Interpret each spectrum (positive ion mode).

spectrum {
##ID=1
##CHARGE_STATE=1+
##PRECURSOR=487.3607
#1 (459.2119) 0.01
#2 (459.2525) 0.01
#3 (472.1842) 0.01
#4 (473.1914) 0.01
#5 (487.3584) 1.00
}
Best ion formula, uncertain: C25H52NaO7+. This ion alone may not settle the call. RT = 676 s

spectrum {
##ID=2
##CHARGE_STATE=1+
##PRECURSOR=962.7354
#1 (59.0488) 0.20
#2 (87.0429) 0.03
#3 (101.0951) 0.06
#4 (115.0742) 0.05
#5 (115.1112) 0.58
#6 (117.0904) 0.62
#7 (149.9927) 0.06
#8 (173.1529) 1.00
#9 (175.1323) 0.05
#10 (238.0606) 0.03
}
Best ion formula, uncertain: C49H104NO16+. RT = 668 s.
Candidates for C49H100O16 [M+NH4]+, with the chance of each: CCCCOCC(C)OCC(C)OCC(C)OCC(C)OCC(C)OCC(C)OCC(C)OCC(C)OCC(C)OCC(C)OCC(C)OCC(C)OCC(C)OCC(C)OCC(C)O (in silico) (0.13); not listed (0.87)
Fragment ions: 59.0488 C3H7O+; 101.0951 C6H13O+; 115.0742 C6H11O2+; 115.1112 C7H15O+; 117.0904 C6H13O2+; 173.1529 C10H21O2+; 175.1323 C9H19O3+

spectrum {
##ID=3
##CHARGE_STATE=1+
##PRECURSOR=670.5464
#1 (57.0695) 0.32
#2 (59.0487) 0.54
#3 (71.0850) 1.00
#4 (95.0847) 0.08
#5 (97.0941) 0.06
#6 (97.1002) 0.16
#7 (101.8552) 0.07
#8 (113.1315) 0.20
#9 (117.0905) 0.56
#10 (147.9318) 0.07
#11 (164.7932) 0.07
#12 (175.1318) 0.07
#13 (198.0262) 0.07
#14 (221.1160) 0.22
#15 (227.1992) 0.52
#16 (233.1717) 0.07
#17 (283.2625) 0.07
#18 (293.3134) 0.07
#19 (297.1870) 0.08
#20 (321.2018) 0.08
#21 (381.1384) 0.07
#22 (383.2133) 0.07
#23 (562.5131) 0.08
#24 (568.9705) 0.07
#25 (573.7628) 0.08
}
C35H76NO10+; most likely C35H72O10 as [M+NH4]+. No structure assigned. Class: Organooxygen compounds. This scan alone may not settle the call. RT = 667 s.
Candidates for C35H72O10 [M+NH4]+, with the chance of each: CCCCCCCCOCC(C)OCC(C)OCC(C)OCC(C)OCC(C)OCC(C)OCC(C)OCC(C)OCC(C)O (in silico) (0.11); not listed (0.89)
Fragment ions: 57.0695 C4H9+; 59.0487 C3H7O+; 71.0850 C5H11+; 95.0847 C7H11+; 97.1002 C7H13+; 113.1315 C8H17+; 117.0905 C6H13O2+; 175.1318 C9H19O3+; 221.1160 C13H17O3+; 227.1992 C14H27O2+; 283.2625 C18H35O2+

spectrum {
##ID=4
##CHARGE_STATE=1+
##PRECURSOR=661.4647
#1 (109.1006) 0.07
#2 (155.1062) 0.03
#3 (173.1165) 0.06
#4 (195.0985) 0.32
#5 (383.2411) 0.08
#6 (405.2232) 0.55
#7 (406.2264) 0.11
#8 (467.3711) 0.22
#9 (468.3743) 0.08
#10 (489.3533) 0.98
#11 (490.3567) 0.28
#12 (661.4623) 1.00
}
Best ion formula, uncertain: C37H66NaO8+. RT = 701 s.
Fragment ions: 109.1006 C8H13+; 173.1165 C9H17O3+; 195.0985 C9H16NaO3+; 383.2411 C21H35O6+; 405.2232 C21H34NaO6+; 467.3711 C28H51O5+; 489.3533 C28H50NaO5+; 661.4623 C37H66NaO8+ precursor

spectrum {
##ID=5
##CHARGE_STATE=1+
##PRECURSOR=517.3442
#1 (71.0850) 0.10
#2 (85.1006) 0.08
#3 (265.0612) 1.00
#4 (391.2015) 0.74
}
Best ion formula, uncertain: C31H50O4P+. Class: Organic phosphoric acids and derivatives. RT = 717 s.
Fragment ions: 71.0850 C5H11+; 85.1006 C6H13+; 265.0612 C13H14O4P+; 391.2015 C22H32O4P+

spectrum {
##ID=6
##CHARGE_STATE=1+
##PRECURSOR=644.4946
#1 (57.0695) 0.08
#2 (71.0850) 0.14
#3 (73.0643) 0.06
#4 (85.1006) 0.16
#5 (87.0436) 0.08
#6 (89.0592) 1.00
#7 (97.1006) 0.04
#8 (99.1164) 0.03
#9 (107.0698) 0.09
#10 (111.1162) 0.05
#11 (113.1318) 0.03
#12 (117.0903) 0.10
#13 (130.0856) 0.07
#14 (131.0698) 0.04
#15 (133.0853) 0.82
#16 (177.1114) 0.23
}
[M+NH4]+ of C32H66O11; a weak lead is CCCCCCCCCCCCOCCOCCOCCOCCOCCOCCOCCOCCOCCOCCO or something close to it. Class: Organooxygen compounds. RT = 663 s.
Candidates for C32H66O11 [M+NH4]+, with the chance of each: CCCCCCCCCCCCOCCOCCOCCOCCOCCOCCOCCOCCOCCOCCO (0.53); not listed (0.47)
Fragment ions: 57.0695 C4H9+; 71.0850 C5H11+; 73.0643 C4H9O+; 85.1006 C6H13+; 87.0436 C4H7O2+; 89.0592 C4H9O2+; 107.0698 C4H11O3+; 111.1162 C8H15+; 117.0903 C6H13O2+; 131.0698 C6H11O3+; 133.0853 C6H13O3+; 177.1114 C8H17O4+

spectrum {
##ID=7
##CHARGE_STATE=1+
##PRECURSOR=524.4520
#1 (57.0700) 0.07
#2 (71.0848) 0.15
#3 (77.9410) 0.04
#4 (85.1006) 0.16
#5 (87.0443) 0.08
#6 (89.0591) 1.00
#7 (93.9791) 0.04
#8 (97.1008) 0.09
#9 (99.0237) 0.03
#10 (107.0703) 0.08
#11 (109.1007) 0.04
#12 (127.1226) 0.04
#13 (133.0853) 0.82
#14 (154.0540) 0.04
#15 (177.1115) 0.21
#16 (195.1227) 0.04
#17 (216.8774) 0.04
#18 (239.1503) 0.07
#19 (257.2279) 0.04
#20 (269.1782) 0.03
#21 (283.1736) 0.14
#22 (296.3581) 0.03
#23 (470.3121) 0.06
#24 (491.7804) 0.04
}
[M+NH4]+ of C28H58O7; a weak lead is CCCCCCCCCCCCCCCCOCCOCCOCCOCCOCCOCCO or something close to it. Class: Organooxygen compounds. RT = 669 s.
Candidates for C28H58O7 [M+NH4]+, with the chance of each: CCCCCCCCCCCCCCCCOCCOCCOCCOCCOCCOCCO (0.63); not listed (0.37)
Fragment ions: 57.0700 C4H9+; 71.0848 C5H11+; 85.1006 C6H13+; 87.0443 C4H7O2+; 97.1008 C7H13+; 107.0703 C4H11O3+; 283.1736 C12H27O7+

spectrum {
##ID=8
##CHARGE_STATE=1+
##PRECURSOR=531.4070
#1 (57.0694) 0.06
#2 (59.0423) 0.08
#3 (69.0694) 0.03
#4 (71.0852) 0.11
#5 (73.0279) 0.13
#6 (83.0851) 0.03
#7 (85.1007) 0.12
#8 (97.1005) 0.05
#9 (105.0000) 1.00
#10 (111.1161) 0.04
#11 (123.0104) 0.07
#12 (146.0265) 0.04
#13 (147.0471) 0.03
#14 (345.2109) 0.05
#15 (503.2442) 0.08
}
Likely CCCCCCCCCCCCOC(=O)CCSCCC(=O)OCCCCCCC(O)CCCCC or a close isomer (C30H58O5S, [M+H]+). Class: Carboxylic acids and derivatives. RT = 737 s.
Candidates for C30H58O5S [M+H]+, with the chance of each: Didodecyl 3,3'-sulphinylbispropionate, CCCCCCCCCCCCOC(=O)CC[S+]([O-])CCC(=O)OCCCCCCCCCCCC (0.30); CCCCCCCCCCCCOC(=O)CCSCCC(=O)OCCCCCCC(O)CCCCC (0.05); CCCCCCCCCCCCOC(=O)CCSCC(O)C(=O)OCCCCCCCCCCCC (0.04); CC(C)CCCCCCCCCOC(=O)CC[S+]([O-])CCC(=O)OCCCCCCCCCC(C)C (in silico) (0.03); CCCCCCCCCCCCOC(=O)CCSCCC(=O)OCCCCCCCCCCCCO (in silico) (0.03); not listed (0.55)
Fragment ions: 57.0694 C4H9+; 71.0852 C5H11+; 73.0279 C3H5O2+; 85.1007 C6H13+; 97.1005 C7H13+; 105.0000 C3H5O2S+; 111.1161 C8H15+; 123.0104 C3H7O3S+

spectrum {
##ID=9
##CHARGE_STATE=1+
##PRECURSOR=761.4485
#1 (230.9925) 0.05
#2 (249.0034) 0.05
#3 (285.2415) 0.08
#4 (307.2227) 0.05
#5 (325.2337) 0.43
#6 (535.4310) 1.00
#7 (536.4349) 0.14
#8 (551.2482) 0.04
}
A weak lead: SQDG 28:0, C37H70O12S, [M+Na]+. RT = 724 s.
Fragment ions: 230.9925 C6H8NaO6S+; 249.0034 C6H10NaO7S+; 285.2415 C17H33O3+; 307.2227 C17H32NaO3+; 325.2337 C17H34NaO4+; 535.4310 C31H60NaO5+

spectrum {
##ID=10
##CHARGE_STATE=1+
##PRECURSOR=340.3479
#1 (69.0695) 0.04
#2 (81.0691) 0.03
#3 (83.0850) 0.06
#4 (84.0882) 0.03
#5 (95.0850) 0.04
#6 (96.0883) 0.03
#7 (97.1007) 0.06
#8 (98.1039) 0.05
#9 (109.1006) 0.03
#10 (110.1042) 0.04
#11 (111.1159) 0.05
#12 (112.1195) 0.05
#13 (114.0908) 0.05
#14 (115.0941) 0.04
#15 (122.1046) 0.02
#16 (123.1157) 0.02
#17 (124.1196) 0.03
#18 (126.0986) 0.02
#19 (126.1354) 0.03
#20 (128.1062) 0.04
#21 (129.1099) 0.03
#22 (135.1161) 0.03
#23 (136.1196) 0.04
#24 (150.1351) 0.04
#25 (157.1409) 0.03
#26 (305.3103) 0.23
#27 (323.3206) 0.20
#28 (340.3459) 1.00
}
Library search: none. No formula scored well. Neutral losses: NH3 to 323.3206, H2O + NH3 to 305.3103. By mass alone: 135.1161 C10H15+, 128.1062 C7H14NO+, 114.0908 C6H12NO+, 111.1159 C8H15+, 109.1006 C8H13+, 97.1007 C7H13+, 95.0850 C7H11+, 83.0850 C6H11+, 81.0691 C6H9+, 69.0695 C5H9+. RT = 690 s

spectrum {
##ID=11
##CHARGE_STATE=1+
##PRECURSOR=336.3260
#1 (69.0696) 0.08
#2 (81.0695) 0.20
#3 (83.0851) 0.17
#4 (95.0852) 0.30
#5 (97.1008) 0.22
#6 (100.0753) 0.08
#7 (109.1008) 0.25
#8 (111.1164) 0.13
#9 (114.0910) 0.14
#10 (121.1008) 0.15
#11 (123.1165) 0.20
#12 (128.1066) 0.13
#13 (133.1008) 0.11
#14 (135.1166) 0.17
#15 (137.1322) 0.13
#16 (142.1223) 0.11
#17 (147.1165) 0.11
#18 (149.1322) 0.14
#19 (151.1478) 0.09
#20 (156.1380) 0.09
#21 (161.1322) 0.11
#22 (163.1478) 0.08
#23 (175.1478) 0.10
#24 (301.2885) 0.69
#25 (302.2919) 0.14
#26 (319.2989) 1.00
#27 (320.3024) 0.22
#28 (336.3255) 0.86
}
A weak lead: FA 22:2 amide, C22H41NO, [M+H]+. RT = 684 s.
Fragment ions: 69.0696 C5H9+; 81.0695 C6H9+; 83.0851 C6H11+; 95.0852 C7H11+; 97.1008 C7H13+; 100.0753 C5H10NO+; 109.1008 C8H13+; 111.1164 C8H15+; 114.0910 C6H12NO+; 121.1008 C9H13+; 123.1165 C9H15+; 128.1066 C7H14NO+; 133.1008 C10H13+; 135.1166 C10H15+; 137.1322 C10H17+; 142.1223 C8H16NO+; 147.1165 C11H15+; 149.1322 C11H17+; 151.1478 C11H19+; 156.1380 C9H18NO+; 161.1322 C12H17+; 163.1478 C12H19+; 175.1478 C13H19+; 301.2885 C22H37+ loss of H2O + NH3; 319.2989 C22H39O+ loss of NH3; 336.3255 C22H42NO+ precursor

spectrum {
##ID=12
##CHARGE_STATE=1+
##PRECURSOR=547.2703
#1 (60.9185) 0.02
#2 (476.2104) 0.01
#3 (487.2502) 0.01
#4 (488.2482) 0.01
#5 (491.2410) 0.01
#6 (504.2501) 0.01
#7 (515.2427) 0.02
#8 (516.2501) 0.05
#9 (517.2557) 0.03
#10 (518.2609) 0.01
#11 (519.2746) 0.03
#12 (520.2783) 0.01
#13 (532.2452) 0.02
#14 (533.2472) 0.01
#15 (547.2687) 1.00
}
Best ion formula, uncertain: C34H35N4O3+. RT = 679 s.
Candidates for C34H34N4O3 [M+H]+, with the chance of each: C=CC1=C(C)C2=NC1=CC1=NC(=CC3=C(C)C4=C(O)C5(OC)C(=O)CCC6C(=C5C4=N3)NC(=C2)C6C)C(CC)=C1C (0.45); not listed (0.55)
Fragment ions: 476.2104 C34H26N3+ loss of H9NO3; 491.2410 C31H31N4O2+ loss of C3H4O; 515.2427 C33H31N4O2+ loss of CH4O; 516.2501 C33H32N4O2+•; 519.2746 C33H35N4O2+ loss of CO; 532.2452 C33H32N4O3+•; 547.2687 C34H35N4O3+ precursor

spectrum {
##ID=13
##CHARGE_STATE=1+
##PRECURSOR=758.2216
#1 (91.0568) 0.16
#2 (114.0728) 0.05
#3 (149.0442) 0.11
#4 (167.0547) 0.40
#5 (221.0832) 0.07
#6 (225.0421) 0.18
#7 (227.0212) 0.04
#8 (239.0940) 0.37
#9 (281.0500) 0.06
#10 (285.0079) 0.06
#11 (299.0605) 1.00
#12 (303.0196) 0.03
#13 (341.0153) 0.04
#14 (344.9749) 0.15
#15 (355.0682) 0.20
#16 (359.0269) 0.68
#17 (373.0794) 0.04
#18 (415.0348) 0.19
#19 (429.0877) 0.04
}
Reads as siloxane background ion. RT = 709 s

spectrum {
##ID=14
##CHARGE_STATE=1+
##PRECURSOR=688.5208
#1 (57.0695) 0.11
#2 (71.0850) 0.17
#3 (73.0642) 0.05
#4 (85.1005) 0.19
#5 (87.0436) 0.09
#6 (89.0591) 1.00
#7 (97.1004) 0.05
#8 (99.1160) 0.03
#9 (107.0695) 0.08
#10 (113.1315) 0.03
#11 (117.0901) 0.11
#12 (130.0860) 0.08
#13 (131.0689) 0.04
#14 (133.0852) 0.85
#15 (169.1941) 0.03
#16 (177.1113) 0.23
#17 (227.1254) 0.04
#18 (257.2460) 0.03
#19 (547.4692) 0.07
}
[M+NH4]+ of C34H70O12; a weak lead is CCCCCCCCCCCCOCCOCCOCCOCCOCCOCCOCCOCCOCCOCCOCCO or something close to it. Class: Organooxygen compounds. RT = 664 s.
Candidates for C34H70O12 [M+NH4]+, with the chance of each: CCCCCCCCCCCCOCCOCCOCCOCCOCCOCCOCCOCCOCCOCCOCCO (0.55); not listed (0.45)
Fragment ions: 57.0695 C4H9+; 71.0850 C5H11+; 73.0642 C4H9O+; 85.1005 C6H13+; 87.0436 C4H7O2+; 89.0591 C4H9O2+; 97.1004 C7H13+; 107.0695 C4H11O3+; 117.0901 C6H13O2+; 133.0852 C6H13O3+; 177.1113 C8H17O4+

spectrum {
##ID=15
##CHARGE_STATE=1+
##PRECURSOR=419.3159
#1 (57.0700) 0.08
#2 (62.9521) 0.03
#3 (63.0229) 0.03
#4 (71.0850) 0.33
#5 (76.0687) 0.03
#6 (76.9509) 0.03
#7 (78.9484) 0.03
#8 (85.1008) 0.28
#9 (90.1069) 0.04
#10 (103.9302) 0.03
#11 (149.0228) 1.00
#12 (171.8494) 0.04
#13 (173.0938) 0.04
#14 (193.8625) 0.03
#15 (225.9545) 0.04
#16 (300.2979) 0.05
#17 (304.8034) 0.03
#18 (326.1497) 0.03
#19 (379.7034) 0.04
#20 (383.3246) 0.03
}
Likely Diisononyl phthalate, CC(C)CCCCCCOC(=O)c1ccccc1C(=O)OCCCCCCC(C)C or a close isomer (C26H42O4, [M+H]+). Class: Benzene and substituted derivatives. This scan alone may not settle the call. RT = 693 s.
Candidates for C26H42O4 [M+H]+, with the chance of each: Diisononyl phthalate, CC(C)CCCCCCOC(=O)c1ccccc1C(=O)OCCCCCCC(C)C (0.40); Dinonyl phthalate, CCCCCCCCCOC(=O)c1ccccc1C(=O)OCCCCCCCCC (0.07); 2-(16-methylheptadecoxycarbonyl)benzoic acid, CC(C)CCCCCCCCCCCCCCCOC(=O)c1ccccc1C(=O)O (0.05); Octyl decyl phthalate, CCCCCCCCCCOC(=O)c1ccccc1C(=O)OCCCCCCCC (0.04); 2-(15-methylheptadecoxycarbonyl)benzoic acid, CCC(C)CCCCCCCCCCCCCCOC(=O)c1ccccc1C(=O)O (0.04); not listed (0.40)
Fragment ions: 57.0700 C4H9+; 71.0850 C5H11+; 85.1008 C6H13+; 149.0228 C8H5O3+

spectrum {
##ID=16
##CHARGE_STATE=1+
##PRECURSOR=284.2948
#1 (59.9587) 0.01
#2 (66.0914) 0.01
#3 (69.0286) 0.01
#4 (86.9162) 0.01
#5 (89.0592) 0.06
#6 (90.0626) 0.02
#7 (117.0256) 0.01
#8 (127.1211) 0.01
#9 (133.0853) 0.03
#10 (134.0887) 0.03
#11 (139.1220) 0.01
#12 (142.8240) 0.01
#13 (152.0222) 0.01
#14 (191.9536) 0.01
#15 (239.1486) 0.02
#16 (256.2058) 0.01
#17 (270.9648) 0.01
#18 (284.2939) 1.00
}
Composition C18H38NO+; not identified further. This scan alone may not settle the call. RT = 666 s

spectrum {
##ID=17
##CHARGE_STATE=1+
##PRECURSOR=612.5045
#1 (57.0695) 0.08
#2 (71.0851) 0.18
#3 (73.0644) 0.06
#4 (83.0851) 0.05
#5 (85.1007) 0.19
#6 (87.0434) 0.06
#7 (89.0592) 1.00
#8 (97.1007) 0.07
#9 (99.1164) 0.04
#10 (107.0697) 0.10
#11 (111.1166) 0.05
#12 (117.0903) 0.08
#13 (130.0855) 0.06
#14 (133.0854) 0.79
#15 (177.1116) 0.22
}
[M+NH4]+ of C32H66O9; a weak lead is CCCCCCCCCCCCCCCCOCCOCCOCCOCCOCCOCCOCCOCCO or something close to it. Class: Organooxygen compounds. RT = 667 s.
Candidates for C32H66O9 [M+NH4]+, with the chance of each: CCCCCCCCCCCCCCCCOCCOCCOCCOCCOCCOCCOCCOCCO (0.69); not listed (0.31)
Fragment ions: 57.0695 C4H9+; 71.0851 C5H11+; 73.0644 C4H9O+; 83.0851 C6H11+; 85.1007 C6H13+; 87.0434 C4H7O2+; 97.1007 C7H13+; 107.0697 C4H11O3+; 111.1166 C8H15+; 117.0903 C6H13O2+

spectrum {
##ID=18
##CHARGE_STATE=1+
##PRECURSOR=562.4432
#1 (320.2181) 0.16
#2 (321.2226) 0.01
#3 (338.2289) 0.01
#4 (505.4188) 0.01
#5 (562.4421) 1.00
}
C32H61NNaO5+; most likely C32H61NO5 as [M+Na]+. No structure assigned. Class: Carboxylic acids and derivatives. RT = 748 s.
Candidates for C32H61NO5 [M+Na]+, with the chance of each: CC(C)CCCCCCCCCCCC(=O)OC(CCCCCCCCCC(C)C)CC(=O)NCC(=O)O (0.30); 2-(8-pentadecanoyloxypentadecanoylamino)acetic acid, CCCCCCCCCCCCCCC(=O)OC(CCCCCCC)CCCCCCC(=O)NCC(=O)O (0.08); CCCCCCCCCCCCC(CC(=O)NCC(=O)O)OC(=O)CCCCCCCCCCCC(C)C (in silico) (0.04); CC(C)CCCCCCCCCCC(=O)OC(CCCCCCCCCCC(C)C)CC(=O)NCC(=O)O (0.03); not listed (0.55)
Fragment ions: 320.2181 C17H31NNaO3+; 338.2289 C17H33NNaO4+; 505.4188 C30H58NaO4+ loss of C2H3NO; 562.4421 C32H61NNaO5+ precursor

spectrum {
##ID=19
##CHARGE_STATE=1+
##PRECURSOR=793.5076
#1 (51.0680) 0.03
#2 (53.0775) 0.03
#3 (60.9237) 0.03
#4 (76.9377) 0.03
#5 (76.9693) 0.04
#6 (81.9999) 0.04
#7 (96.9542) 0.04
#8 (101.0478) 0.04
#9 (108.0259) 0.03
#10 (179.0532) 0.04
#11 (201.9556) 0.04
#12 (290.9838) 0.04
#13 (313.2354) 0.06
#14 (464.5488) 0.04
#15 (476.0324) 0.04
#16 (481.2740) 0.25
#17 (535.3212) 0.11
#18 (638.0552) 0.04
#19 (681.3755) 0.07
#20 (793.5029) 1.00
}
Best ion formula, uncertain: C42H74NaO12+. This scan alone may not settle the call. RT = 687 s

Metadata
Source given for the study: environmental samples
MS platform: LTQ Orbitrap Elite
Study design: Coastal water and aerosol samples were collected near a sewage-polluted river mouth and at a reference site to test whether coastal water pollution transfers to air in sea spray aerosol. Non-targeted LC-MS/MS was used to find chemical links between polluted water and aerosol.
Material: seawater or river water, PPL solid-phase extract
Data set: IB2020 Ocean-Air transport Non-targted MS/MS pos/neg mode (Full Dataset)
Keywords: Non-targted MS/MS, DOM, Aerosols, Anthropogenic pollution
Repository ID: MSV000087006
